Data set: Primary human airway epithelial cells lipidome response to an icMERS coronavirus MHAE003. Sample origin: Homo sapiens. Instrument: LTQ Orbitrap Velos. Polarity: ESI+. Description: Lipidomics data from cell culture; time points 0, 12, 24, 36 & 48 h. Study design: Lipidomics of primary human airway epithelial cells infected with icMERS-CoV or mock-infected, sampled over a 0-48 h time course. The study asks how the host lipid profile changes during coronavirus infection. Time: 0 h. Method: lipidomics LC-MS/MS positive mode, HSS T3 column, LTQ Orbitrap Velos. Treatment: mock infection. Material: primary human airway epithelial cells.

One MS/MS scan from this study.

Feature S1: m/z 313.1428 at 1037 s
313.142 110 C19H21O4+ precursor
285.298 74
284.294 311
270.278 59
191.070 53 C11H11O3+
149.059 999 C9H9O2+
121.028 93 C7H5O2+
Interpretation: [M+H]+ of C19H20O4; best candidate, uncertain: 1,3-bis(4-ethoxyphenyl)propane-1,3-dione, CCOc1ccc(C(=O)CC(=O)c2ccc(OCC)cc2)cc1. (p = 0.52).
Candidates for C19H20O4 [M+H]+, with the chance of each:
1,3-bis(4-ethoxyphenyl)propane-1,3-dione, CCOc1ccc(C(=O)CC(=O)c2ccc(OCC)cc2)cc1, p=0.52
3-(3,4-dimethoxyphenyl)-1-(4-ethoxyphenyl)prop-2-en-1-one, CCOc1ccc(C(=O)C=Cc2ccc(OC)c(OC)c2)cc1, p=0.04
not listed, p=0.44
